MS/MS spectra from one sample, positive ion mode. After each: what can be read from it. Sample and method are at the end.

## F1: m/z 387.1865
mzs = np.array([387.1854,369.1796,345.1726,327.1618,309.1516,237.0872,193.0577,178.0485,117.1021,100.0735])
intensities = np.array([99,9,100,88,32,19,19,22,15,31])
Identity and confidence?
C16H27N4O7+; most likely C16H26N4O7 as [M+H]+. No structure assigned. Eluted at 453 s.

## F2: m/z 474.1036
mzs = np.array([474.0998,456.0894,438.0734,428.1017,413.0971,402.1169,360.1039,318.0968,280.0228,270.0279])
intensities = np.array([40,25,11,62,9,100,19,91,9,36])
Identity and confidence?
Likely metal adduct ion. Estimated probability 0.79. Eluted at 458 s.

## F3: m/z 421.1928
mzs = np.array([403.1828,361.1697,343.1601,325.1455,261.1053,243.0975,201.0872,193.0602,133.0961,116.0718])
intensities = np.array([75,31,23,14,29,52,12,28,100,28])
annotation = ["","C14H25N4O7+ loss of C2H4O2","C14H23N4O6+ loss of C2H6O3","","","C10H15N2O5+","","C9H9N2O3+","C5H13N2O2+",""]
What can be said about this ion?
Tentatively Schizokinen, CC(=O)N(O)CCCNC(=O)CC(O)(CC(=O)NCCCN(O)C(C)=O)C(=O)O (C16H28N4O9, [M+H]+). Likely class: Fatty Acyls. Estimated probability 0.65. Eluted at 456 s.
Ranked candidates for C16H28N4O9 [M+H]+: Schizokinen, CC(=O)N(O)CCCNC(=O)CC(O)(CC(=O)NCCCN(O)C(C)=O)C(=O)O: 0.65; CC(=O)N(O)CCCNC(=O)CC(O)(CC(=O)O)C(=O)NCCCN(O)C(C)=O (in silico): 0.03; something else: 0.32

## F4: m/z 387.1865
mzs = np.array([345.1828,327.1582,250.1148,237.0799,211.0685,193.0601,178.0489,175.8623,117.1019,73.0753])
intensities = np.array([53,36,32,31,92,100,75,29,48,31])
annotation = ["","","","","","C9H9N2O3+","C9H8NO3+","","C5H13N2O+","C3H9N2+"]
What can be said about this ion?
Best ion formula, uncertain: C16H27N4O7+. A better scan would help confirm this. Estimated probability 0.75. Eluted at 462 s.

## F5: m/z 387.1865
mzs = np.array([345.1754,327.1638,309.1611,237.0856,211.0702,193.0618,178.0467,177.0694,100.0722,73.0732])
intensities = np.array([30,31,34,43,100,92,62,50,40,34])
annotation = ["C14H25N4O6+ loss of C2H2O","C14H23N4O5+ loss of C2H4O2","","C11H13N2O4+","C9H11N2O4+","C12H7N3+•","","C14H9+","",""]
What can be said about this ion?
Best ion formula, uncertain: C16H27N4O7+. A better scan would help confirm this. Estimated probability 0.76. Eluted at 453 s.

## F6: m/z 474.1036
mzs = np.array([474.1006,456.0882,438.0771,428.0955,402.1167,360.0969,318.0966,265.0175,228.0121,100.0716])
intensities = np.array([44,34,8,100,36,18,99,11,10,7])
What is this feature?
Likely metal adduct ion. Estimated probability 0.79. Eluted at 464 s.

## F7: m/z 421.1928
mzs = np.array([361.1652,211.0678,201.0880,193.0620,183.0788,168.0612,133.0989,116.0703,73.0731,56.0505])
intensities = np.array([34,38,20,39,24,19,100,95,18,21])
annotation = ["","","C11H11N3O+•","C12H7N3+•","C13H11O+","C3H10N3O5+","","C5H10NO2+ from *CCCN(O)C(C)=O","",""]
Which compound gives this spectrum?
[M+H]+ of C16H28N4O9, probably Schizokinen, CC(=O)N(O)CCCNC(=O)CC(O)(CC(=O)NCCCN(O)C(C)=O)C(=O)O. Likely class: Fatty Acyls. Estimated probability 0.73. Eluted at 456 s.
Ranked candidates for C16H28N4O9 [M+H]+: Schizokinen, CC(=O)N(O)CCCNC(=O)CC(O)(CC(=O)NCCCN(O)C(C)=O)C(=O)O: 0.73; CC(=O)N(O)CCCNC(=O)CC(O)(CC(=O)O)C(=O)NCCCN(O)C(C)=O (in silico): 0.05; something else: 0.22

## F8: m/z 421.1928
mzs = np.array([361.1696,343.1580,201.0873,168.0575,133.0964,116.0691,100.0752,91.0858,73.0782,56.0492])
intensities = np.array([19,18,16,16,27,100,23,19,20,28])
annotation = ["C14H25N4O7+ loss of C2H4O2","C14H23N4O6+ loss of C2H6O3","","","C5H13N2O2+ from *NCCCN(O)C(C)=O","","C5H10NO+","C3H11N2O+","","C3H6N+"]
What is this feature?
[M+H]+ of C16H28N4O9, probably Schizokinen, CC(=O)N(O)CCCNC(=O)CC(O)(CC(=O)NCCCN(O)C(C)=O)C(=O)O. Estimated probability 0.70. Eluted at 457 s.
Ranked candidates for C16H28N4O9 [M+H]+: Schizokinen, CC(=O)N(O)CCCNC(=O)CC(O)(CC(=O)NCCCN(O)C(C)=O)C(=O)O: 0.70; CC(=O)N(O)CCCNC(=O)CC(O)(CC(=O)O)C(=O)NCCCN(O)C(C)=O (in silico): 0.05; something else: 0.25

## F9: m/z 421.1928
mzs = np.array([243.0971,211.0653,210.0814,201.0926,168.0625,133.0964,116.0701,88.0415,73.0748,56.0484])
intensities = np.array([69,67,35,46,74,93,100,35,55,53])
annotation = ["C10H15N2O5+","C4H11N4O6+","","","","C5H13N2O2+ from *NCCCN(O)C(C)=O","C5H10NO2+ from *CCCN(O)C(C)=O","","C3H9N2+","C3H6N+"]
What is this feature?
[M+H]+ of C16H28N4O9, probably Schizokinen, CC(=O)N(O)CCCNC(=O)CC(O)(CC(=O)NCCCN(O)C(C)=O)C(=O)O. Likely class: Fatty Acyls. Estimated probability 0.71. Eluted at 454 s.
Ranked candidates for C16H28N4O9 [M+H]+: Schizokinen, CC(=O)N(O)CCCNC(=O)CC(O)(CC(=O)NCCCN(O)C(C)=O)C(=O)O: 0.71; CC(=O)N(O)CCCNC(=O)CC(O)(CC(=O)O)C(=O)NCCCN(O)C(C)=O (in silico): 0.05; something else: 0.24

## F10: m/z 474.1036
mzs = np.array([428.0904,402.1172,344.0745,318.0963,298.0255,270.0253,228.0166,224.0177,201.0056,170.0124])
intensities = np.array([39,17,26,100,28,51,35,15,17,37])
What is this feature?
Likely metal adduct ion. A better scan would help confirm this. Estimated probability 0.78. Eluted at 458 s.

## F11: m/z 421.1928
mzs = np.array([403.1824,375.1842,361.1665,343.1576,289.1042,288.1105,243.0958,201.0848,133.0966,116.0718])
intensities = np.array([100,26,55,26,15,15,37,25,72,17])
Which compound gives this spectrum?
The ion is C16H29N4O9+. A better scan would help confirm this. Eluted at 456 s.

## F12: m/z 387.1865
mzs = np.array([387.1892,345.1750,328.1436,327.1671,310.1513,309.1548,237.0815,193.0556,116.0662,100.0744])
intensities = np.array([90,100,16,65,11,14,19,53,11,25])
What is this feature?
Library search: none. Ranked ion formulas (unconfirmed): C16H27N4O7+, score 0.10. Precursor loses C2H2O to 345.1750. Eluted at 463 s.

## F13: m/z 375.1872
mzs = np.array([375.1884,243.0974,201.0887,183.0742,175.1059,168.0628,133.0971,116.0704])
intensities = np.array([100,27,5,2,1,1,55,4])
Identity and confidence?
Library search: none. Ranked ion formulas (unconfirmed): C15H27N4O7+, score 0.27. Small ions: 116.0704 C5H10NO2+. Eluted at 457 s.

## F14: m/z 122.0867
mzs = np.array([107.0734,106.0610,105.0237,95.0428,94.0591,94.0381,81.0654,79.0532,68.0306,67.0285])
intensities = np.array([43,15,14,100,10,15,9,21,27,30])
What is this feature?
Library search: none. No confident formula. Eluted at 466 s.

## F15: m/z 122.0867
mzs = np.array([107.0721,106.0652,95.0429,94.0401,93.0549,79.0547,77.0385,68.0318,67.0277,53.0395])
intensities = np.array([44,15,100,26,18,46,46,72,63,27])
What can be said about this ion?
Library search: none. No confident formula. Eluted at 453 s.

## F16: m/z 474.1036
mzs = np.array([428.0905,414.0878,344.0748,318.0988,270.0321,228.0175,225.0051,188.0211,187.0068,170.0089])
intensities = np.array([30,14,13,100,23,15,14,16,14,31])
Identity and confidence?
Likely metal adduct ion. A better scan would help confirm this. Estimated probability 0.78. Eluted at 464 s.

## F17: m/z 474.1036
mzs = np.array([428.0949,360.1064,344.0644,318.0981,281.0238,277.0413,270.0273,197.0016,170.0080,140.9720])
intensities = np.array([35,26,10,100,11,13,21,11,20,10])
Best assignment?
Likely metal adduct ion. A better scan would help confirm this. Estimated probability 0.78. Eluted at 462 s.

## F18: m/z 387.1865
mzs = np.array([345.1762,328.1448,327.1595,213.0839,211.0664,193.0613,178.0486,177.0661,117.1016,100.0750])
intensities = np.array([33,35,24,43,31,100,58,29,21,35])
annotation = ["C14H25N4O6+ loss of C2H2O","","","","C4H11N4O6+","","C9H8NO3+","","C5H13N2O+","C5H10NO+"]
What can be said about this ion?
C16H27N4O7+; most likely C16H26N4O7 as [M+H]+. No structure assigned. A better scan would help confirm this. Estimated probability 0.75. Eluted at 463 s.

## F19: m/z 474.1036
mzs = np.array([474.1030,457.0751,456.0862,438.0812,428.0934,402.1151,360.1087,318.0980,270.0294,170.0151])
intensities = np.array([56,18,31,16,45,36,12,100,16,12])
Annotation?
Likely metal adduct ion. Estimated probability 0.79. Eluted at 462 s.

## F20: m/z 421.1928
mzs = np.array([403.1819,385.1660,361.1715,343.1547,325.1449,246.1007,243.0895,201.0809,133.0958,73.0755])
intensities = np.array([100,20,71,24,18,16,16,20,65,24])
annotation = ["C16H27N4O8+ loss of H2O","","","","","","","","C5H13N2O2+","C3H9N2+"]
Identity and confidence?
Likely Schizokinen, CC(=O)N(O)CCCNC(=O)CC(O)(CC(=O)NCCCN(O)C(C)=O)C(=O)O or a close isomer (C16H28N4O9, [M+H]+). Likely class: Fatty Acyls. Estimated probability 0.80. Eluted at 453 s.
Ranked candidates for C16H28N4O9 [M+H]+: Schizokinen, CC(=O)N(O)CCCNC(=O)CC(O)(CC(=O)NCCCN(O)C(C)=O)C(=O)O: 0.42; CC(=O)N(O)CCCNC(=O)CC(O)(CC(=O)O)C(=O)NCCCN(O)C(C)=O (in silico): 0.05; something else: 0.53

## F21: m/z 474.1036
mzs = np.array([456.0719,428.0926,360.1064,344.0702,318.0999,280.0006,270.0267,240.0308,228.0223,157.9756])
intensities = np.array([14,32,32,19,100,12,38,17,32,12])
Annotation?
Likely metal adduct ion. A better scan would help confirm this. Estimated probability 0.78. Eluted at 459 s.

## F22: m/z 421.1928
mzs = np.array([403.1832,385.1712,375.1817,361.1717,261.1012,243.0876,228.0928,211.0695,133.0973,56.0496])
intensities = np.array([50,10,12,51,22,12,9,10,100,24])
annotation = ["","C16H25N4O7+ loss of 2 H2O","","","","C14H13NO3+•","","C9H11N2O4+","C5H13N2O2+","C3H6N+"]
What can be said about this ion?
Likely Schizokinen, CC(=O)N(O)CCCNC(=O)CC(O)(CC(=O)NCCCN(O)C(C)=O)C(=O)O or a close isomer (C16H28N4O9, [M+H]+). Likely class: Fatty Acyls. Estimated probability 0.81. Eluted at 454 s.
Ranked candidates for C16H28N4O9 [M+H]+: Schizokinen, CC(=O)N(O)CCCNC(=O)CC(O)(CC(=O)NCCCN(O)C(C)=O)C(=O)O: 0.42; CC(=O)N(O)CCCNC(=O)CC(O)(CC(=O)O)C(=O)NCCCN(O)C(C)=O (in silico): 0.05; something else: 0.53

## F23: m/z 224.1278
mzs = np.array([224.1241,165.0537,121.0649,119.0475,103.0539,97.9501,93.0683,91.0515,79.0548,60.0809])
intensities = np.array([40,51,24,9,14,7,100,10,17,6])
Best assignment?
The ion is C12H18NO3+. A better scan would help confirm this. Eluted at 459 s.

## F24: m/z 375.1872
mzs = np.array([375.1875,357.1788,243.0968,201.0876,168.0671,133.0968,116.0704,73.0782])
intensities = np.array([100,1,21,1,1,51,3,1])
annotation = ["precursor","","C10H15N2O5+","","","C5H13N2O2+","C5H10NO2+",""]
Identity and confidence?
C15H27N4O7+; most likely C15H26N4O7 as [M+H]+. No structure assigned. Estimated probability 0.84. Eluted at 454 s.
Ranked candidates for C15H26N4O7 [M+H]+: CC(=O)N(O)CCCNC(=O)CC(=O)CC(=O)NCCCN(O)C(C)=O (in silico): 0.17; bis[(2R)-2,5-diaminopentanoyl] 2-oxopentanedioate, NCCCC(N)C(=O)OC(=O)CCC(=O)C(=O)OC(=O)C(N)CCCN: 0.03; something else: 0.80

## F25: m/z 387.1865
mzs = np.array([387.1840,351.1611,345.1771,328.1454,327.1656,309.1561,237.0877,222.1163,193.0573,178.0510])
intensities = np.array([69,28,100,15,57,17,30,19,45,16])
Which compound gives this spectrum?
Best ion formula, uncertain: C16H27N4O7+. A better scan would help confirm this. Eluted at 462 s.

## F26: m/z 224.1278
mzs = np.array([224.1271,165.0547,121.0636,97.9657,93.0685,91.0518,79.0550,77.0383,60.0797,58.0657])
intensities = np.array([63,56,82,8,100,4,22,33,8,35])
annotation = ["precursor","C9H9O3+ loss of C3H9N","C8H9O+","","C7H9+","","","C6H5+","C3H10N+","C3H8N+"]
Annotation?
The ion is C12H18NO3+. A better scan would help confirm this. Estimated probability 0.98. Eluted at 460 s.

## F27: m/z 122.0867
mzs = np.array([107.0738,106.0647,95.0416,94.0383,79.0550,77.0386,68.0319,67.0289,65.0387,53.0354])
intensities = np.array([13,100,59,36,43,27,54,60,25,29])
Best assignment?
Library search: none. No confident formula. Eluted at 466 s.

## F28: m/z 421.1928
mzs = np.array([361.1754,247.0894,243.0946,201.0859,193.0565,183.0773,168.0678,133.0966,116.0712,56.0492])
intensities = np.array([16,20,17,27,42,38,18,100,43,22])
annotation = ["","","","C8H13N2O4+","C4H9N4O5+","C11H9N3+•","C11H8N2+•","C5H13N2O2+ from *NCCCN(O)C(C)=O","","C3H6N+"]
Identity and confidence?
[M+H]+ of C16H28N4O9, probably Schizokinen, CC(=O)N(O)CCCNC(=O)CC(O)(CC(=O)NCCCN(O)C(C)=O)C(=O)O. Likely class: Fatty Acyls. Estimated probability 0.74. Eluted at 455 s.
Ranked candidates for C16H28N4O9 [M+H]+: Schizokinen, CC(=O)N(O)CCCNC(=O)CC(O)(CC(=O)NCCCN(O)C(C)=O)C(=O)O: 0.74; CC(=O)N(O)CCCNC(=O)CC(O)(CC(=O)O)C(=O)NCCCN(O)C(C)=O (in silico): 0.05; something else: 0.21

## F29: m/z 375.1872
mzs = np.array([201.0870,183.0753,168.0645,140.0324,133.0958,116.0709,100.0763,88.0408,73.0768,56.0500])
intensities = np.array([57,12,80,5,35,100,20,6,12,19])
annotation = ["","C8H11N2O3+","C8H10NO3+","","C5H13N2O2+","C5H10NO2+","","","","C3H6N+"]
Which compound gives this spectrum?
C15H27N4O7+; most likely C15H26N4O7 as [M+H]+. No structure assigned. A better scan would help confirm this. Estimated probability 0.91. Eluted at 454 s.
Ranked candidates for C15H26N4O7 [M+H]+: CC(=O)N(O)CCCNC(=O)CC(=O)CC(=O)NCCCN(O)C(C)=O (in silico): 0.20; something else: 0.80

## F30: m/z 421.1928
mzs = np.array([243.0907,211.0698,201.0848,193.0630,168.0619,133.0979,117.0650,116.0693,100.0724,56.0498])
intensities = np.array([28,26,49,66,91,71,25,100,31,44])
annotation = ["","C9H11N2O4+","","C14H9O+","","","C4H9N2O2+","C5H10NO2+ from *CCCN(O)C(C)=O","","C3H6N+"]
Identity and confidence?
[M+H]+ of C16H28N4O9, probably Schizokinen, CC(=O)N(O)CCCNC(=O)CC(O)(CC(=O)NCCCN(O)C(C)=O)C(=O)O. Likely class: Fatty Acyls. Estimated probability 0.74. Eluted at 454 s.
Ranked candidates for C16H28N4O9 [M+H]+: Schizokinen, CC(=O)N(O)CCCNC(=O)CC(O)(CC(=O)NCCCN(O)C(C)=O)C(=O)O: 0.74; CC(=O)N(O)CCCNC(=O)CC(O)(CC(=O)O)C(=O)NCCCN(O)C(C)=O (in silico): 0.05; something else: 0.21

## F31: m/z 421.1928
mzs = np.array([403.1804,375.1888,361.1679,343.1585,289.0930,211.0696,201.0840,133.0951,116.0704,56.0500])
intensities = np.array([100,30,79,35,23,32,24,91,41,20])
annotation = ["C16H27N4O8+ loss of H2O","","","C14H23N4O6+ loss of C2H6O3","","C9H11N2O4+","","","C5H10NO2+","C3H6N+"]
Annotation?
Likely Schizokinen, CC(=O)N(O)CCCNC(=O)CC(O)(CC(=O)NCCCN(O)C(C)=O)C(=O)O or a close isomer (C16H28N4O9, [M+H]+). Likely class: Fatty Acyls. Estimated probability 0.79. Eluted at 455 s.
Ranked candidates for C16H28N4O9 [M+H]+: Schizokinen, CC(=O)N(O)CCCNC(=O)CC(O)(CC(=O)NCCCN(O)C(C)=O)C(=O)O: 0.21; something else: 0.79

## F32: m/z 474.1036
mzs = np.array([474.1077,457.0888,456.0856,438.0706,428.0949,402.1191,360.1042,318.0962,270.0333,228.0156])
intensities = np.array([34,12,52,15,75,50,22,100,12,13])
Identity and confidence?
Likely metal adduct ion. Estimated probability 0.79. Eluted at 464 s.

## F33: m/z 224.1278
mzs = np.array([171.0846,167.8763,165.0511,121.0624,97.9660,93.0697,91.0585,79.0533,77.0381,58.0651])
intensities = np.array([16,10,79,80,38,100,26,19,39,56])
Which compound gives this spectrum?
The ion is C12H18NO3+. A better scan would help confirm this. Eluted at 458 s.

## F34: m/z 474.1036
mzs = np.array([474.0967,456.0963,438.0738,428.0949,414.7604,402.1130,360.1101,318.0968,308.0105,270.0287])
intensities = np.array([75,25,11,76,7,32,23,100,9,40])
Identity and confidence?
Likely metal adduct ion. Estimated probability 0.79. Eluted at 459 s.

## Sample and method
Acquired on: 6530A Q-TOF LC/MS
Study design: MS2 spectra of purified schizokinen and its analogues (schizokinen, schizokinen A, N-deoxy-schizokinen, N-deoxy-schizokinen A) were acquired at three collision energies for molecular networking. The runs are standards named by precursor m/z.
Preparation in this study: Standards analysed by LC-MS/MS on an Agilent 6530A Q-TOF with collision energies of 10, 20 and 30 eV.
Material: schizokinen (precursor m/z 421)
Run type: standard
Title: Schizokinen and its analogues - MS2 - molecular networking
Keywords: Schizokinen derivatives MS2
